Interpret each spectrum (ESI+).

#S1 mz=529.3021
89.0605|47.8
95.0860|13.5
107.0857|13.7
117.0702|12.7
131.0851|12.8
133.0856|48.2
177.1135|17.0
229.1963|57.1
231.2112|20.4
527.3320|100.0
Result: Best ion formula, uncertain: C27H45O10+. A better scan would help confirm this. (p = 0.75). RT 4.8 min.
Peak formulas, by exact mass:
  231.2112: C17H27+
  229.1963: C17H25+
  133.0856: C6H13O3+
  131.0851: C10H11+
  117.0702: C9H9+
  107.0857: C8H11+
  95.0860: C7H11+
  89.0605: C4H9O2+

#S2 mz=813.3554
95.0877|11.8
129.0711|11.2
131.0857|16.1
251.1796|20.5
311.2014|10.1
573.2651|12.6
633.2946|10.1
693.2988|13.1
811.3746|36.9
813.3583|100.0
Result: Mass differences fit C6H12O6 to 633.2946. Low-mass fragments fit 131.0857 C10H11+. RT 4.2 min.

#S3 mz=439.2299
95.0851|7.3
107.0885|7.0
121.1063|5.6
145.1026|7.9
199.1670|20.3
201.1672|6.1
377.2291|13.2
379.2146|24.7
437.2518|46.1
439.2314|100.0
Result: Best ion formula, uncertain: C21H36NaO8+. RT 4.4 min.

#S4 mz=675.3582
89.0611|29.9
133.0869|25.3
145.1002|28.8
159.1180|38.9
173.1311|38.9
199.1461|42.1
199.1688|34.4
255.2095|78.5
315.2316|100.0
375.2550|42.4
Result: No annotation. RT 4.7 min.

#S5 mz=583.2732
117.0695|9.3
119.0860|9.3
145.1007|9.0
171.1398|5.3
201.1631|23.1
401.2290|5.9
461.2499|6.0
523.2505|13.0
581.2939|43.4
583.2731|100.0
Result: Low-mass fragments fit 145.1007 C11H13+, 119.0860 C9H11+, 117.0695 C9H9+. RT 4.2 min.

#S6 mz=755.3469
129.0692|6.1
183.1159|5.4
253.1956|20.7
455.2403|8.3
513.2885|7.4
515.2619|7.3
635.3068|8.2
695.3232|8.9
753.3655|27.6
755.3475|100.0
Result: No confident match or formula. RT 4.5 min.

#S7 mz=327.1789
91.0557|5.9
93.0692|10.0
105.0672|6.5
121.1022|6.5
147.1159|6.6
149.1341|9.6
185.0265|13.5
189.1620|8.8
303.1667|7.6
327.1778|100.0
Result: Mass differences fit C6H12O6 to 147.1159. RT 4.1 min.

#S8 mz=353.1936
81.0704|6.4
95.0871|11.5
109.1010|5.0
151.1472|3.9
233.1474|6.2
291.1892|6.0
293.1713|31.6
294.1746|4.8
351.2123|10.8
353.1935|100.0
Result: Best ion formula, uncertain: C17H30NaO6+. A better scan would help confirm this. RT 4.2 min.

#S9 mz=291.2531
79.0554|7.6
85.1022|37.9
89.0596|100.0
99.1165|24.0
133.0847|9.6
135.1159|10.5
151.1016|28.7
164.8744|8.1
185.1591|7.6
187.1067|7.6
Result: Likely formula C16H34O4 ([M+H]+, ion C16H35O4+). A better scan would help confirm this. (p = 0.85). RT 4.6 min.
Ranked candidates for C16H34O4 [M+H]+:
  0.28 2-[2-(2-decoxyethoxy)ethoxy]ethanol, CCCCCCCCCCOCCOCCOCCO
  0.03 2-[2-[2-(3-methylnonoxy)ethoxy]ethoxy]ethanol, CCCCCCC(C)CCOCCOCCOCCO
  0.69 something else
Peak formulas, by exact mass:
  99.1165: C7H15+
  85.1022: C6H13+

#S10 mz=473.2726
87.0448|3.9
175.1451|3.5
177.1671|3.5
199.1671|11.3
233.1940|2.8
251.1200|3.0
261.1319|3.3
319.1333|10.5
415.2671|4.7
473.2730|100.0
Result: Low-mass fragments fit 87.0448 C4H7O2+. RT 4.3 min.

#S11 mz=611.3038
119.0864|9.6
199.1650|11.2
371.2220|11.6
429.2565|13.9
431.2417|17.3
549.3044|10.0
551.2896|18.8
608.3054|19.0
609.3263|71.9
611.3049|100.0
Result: Best ion formula, uncertain: C29H48NaO12+. A better scan would help confirm this. RT 4.5 min.

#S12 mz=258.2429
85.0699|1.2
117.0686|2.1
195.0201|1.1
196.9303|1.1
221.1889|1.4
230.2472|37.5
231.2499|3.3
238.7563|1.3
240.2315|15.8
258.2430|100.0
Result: Mass differences fit H2O to 240.2315, CO to 230.2472. Formula candidates: C15H32NO2+ 0.91. The first would be C15H31NO2 as [M+H]+. Assuming C15H32NO2+: peaks explained: 240.2315 C15H30NO+, 230.2472 C14H32NO+. RT 4.7 min.

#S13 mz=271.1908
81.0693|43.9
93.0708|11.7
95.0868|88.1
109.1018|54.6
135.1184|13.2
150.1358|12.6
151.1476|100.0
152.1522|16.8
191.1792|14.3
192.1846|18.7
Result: Likely formula C15H26O4 ([M+H]+, ion C15H27O4+). A better scan would help confirm this. (p = 0.84). RT 4.4 min.
Peak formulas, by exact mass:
  191.1792: C14H23+ (CH4O4 lost)
  151.1476: C11H19+
  109.1018: C8H13+
  93.0708: C7H9+
  81.0693: C6H9+

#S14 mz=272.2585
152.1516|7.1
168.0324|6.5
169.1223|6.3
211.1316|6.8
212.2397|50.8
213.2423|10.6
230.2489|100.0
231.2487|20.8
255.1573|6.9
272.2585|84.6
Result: Likely formula C16H33NO2 ([M+H]+, ion C16H34NO2+). A better scan would help confirm this. (p = 0.71). RT 4.8 min.
Ranked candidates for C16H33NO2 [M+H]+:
  0.18 N-dodecyl-N-(2-hydroxyethyl)acetamide, CCCCCCCCCCCCN(CCO)C(C)=O
  0.82 something else
Peak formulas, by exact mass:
  272.2585: C16H34NO2+ precursor
  230.2489: C14H32NO+ (C2H2O lost)

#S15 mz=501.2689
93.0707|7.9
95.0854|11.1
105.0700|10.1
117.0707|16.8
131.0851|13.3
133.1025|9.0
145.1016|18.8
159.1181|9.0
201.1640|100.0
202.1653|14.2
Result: Likely formula C25H40O10 ([M+H]+, ion C25H41O10+). (p = 0.80). RT 4.2 min.
Peak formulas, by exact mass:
  201.1640: C15H21+
  145.1016: C11H13+
  131.0851: C10H11+
  117.0707: C9H9+
  105.0700: C8H9+
  95.0854: C7H11+
  93.0707: C7H9+

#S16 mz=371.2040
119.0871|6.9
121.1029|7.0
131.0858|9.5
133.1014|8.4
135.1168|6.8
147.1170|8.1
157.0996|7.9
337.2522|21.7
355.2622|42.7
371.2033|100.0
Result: Best ion formula, uncertain: C17H32NaO7+. This ion alone may not settle the call. RT 4.1 min.

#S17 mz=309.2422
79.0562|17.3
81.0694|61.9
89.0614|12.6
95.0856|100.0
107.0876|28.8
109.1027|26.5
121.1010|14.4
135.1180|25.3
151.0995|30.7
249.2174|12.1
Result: Ion formula C19H33O3+; adduct and structure open. A better scan would help confirm this. RT 4.6 min.

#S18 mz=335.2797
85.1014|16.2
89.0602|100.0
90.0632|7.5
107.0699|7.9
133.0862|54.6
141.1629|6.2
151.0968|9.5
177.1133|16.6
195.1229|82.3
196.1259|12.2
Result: Tentatively 2-[2-[2-(2-decoxyethoxy)ethoxy]ethoxy]ethanol, CCCCCCCCCCOCCOCCOCCOCCO or a related isomer (C18H38O5, [M+H]+). (p = 0.55). RT 4.5 min.
Ranked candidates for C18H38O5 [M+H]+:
  0.55 2-[2-[2-(2-decoxyethoxy)ethoxy]ethoxy]ethanol, CCCCCCCCCCOCCOCCOCCOCCO
  0.06 2-[2-[2-[2-(3-methylnonoxy)ethoxy]ethoxy]ethoxy]ethanol, CCCCCCC(C)CCOCCOCCOCCOCCO
  0.03 2-[2-[2-[2-(2-methylnonoxy)ethoxy]ethoxy]ethoxy]ethanol, CCCCCCCC(C)COCCOCCOCCOCCO
  0.36 something else
Peak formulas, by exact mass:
  195.1229: C8H19O5+
  151.0968: C6H15O4+
  107.0699: C4H11O3+
  85.1014: C6H13+

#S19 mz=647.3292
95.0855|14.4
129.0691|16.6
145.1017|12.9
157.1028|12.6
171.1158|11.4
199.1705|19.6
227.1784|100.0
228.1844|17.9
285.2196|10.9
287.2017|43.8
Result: Low-mass fragments fit 145.1017 C11H13+, 95.0855 C7H11+. RT 4.4 min.

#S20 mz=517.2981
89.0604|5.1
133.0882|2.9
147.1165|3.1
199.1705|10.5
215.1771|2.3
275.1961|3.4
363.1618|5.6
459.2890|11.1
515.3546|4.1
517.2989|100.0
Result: Best ion formula, uncertain: C22H41N6O8+. The call may need more than this one scan. (p = 0.63). RT 4.3 min.
Peak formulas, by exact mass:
  517.2989: C22H41N6O8+ precursor
  363.1618: C12H23N6O7+
  275.1961: C13H27N2O4+
  199.1705: C12H23O2+
  147.1165: C11H15+
  133.0882: C9H11N+•
  89.0604: C4H9O2+

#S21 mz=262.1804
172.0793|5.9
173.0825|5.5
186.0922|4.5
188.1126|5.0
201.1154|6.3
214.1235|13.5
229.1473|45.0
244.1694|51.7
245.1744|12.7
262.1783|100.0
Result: Mass differences fit H2O to 244.1694. Formula candidates: C16H24NO2+ 0.95. The first would be C16H23NO2 as [M+H]+. Assuming C16H24NO2+: assigned ions: 244.1694 C16H22NO+, 214.1235 C14H16NO+. RT 4.4 min.

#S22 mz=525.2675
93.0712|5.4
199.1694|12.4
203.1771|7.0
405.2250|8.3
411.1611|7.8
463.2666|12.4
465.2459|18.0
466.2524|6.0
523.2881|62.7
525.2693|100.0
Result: Mass differences fit C2H4O2 to 465.2459. RT 4.4 min.

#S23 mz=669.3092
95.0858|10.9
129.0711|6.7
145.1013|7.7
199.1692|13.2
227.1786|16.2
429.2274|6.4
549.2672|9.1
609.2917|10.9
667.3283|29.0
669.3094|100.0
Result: Best ion formula, uncertain: C31H50NaO14+. A better scan would help confirm this. (p = 0.70). RT 4.4 min.
Peak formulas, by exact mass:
  669.3094: C31H50NaO14+ precursor
  549.2672: C27H42NaO10+
  199.1692: C12H23O2+
  145.1013: C11H13+
  95.0858: C7H11+

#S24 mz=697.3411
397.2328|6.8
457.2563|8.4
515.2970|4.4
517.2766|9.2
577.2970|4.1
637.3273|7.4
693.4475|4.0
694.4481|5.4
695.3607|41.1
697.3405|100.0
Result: Mass differences fit C6H12O6 to 517.2766. RT 4.6 min.

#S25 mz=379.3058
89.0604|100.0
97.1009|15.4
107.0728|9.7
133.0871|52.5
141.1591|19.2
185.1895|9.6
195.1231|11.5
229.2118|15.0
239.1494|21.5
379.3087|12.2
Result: Likely formula C20H42O6 ([M+H]+, ion C20H43O6+). (p = 0.84). RT 4.6 min.
Ranked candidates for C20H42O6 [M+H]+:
  0.33 2-[2-[2-[2-(2-decoxyethoxy)ethoxy]ethoxy]ethoxy]ethanol, CCCCCCCCCCOCCOCCOCCOCCOCCO
  0.12 CC(C)CCCCCCCOCCOCCOCCOCCOCCO
  0.06 CCCCCCCC(C)COCCOCCOCCOCCOCCO
  0.04 CCCCCCC(C)CCOCCOCCOCCOCCOCCO
  0.45 something else
Peak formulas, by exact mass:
  379.3087: C20H43O6+ precursor
  239.1494: C10H23O6+
  195.1231: C8H19O5+
  185.1895: C12H25O+
  133.0871: C6H13O3+
  97.1009: C7H13+
  89.0604: C4H9O2+

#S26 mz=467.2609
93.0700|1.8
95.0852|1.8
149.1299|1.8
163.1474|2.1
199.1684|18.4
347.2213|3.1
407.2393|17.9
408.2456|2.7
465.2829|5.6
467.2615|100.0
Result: Best ion formula, uncertain: C23H40NaO8+. A better scan would help confirm this. RT 4.8 min.

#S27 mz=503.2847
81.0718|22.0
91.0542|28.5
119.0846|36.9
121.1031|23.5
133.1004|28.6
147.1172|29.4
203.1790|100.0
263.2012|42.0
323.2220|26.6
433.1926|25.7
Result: Mass differences fit C6H12O6 to 323.2220. Low-mass fragments fit 147.1172 C11H15+, 91.0542 C7H7+. RT 4.4 min.

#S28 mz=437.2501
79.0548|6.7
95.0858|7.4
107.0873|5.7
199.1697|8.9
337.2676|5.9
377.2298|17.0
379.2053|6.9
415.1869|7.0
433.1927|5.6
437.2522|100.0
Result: Mass differences fit C2H4O2 to 377.2298. Low-mass fragments fit 95.0858 C7H11+, 79.0548 C6H7+. RT 4.5 min.

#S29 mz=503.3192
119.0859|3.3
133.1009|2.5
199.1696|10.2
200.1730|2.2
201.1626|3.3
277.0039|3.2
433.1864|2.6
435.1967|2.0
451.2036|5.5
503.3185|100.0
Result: Low-mass fragments fit 133.1009 C10H13+, 119.0859 C9H11+. RT 4.3 min.

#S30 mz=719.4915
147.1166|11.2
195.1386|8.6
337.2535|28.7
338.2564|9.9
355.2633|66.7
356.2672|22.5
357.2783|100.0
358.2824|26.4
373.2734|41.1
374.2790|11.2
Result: Low-mass fragments fit 147.1166 C11H15+. RT 4.1 min.

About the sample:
Organism: Homo sapiens
Mass spectrometer: maXis
Sample metadata: material: feces (swab extract); extract: 90% ethanol-water
Title: AMG Veg 500 09222016
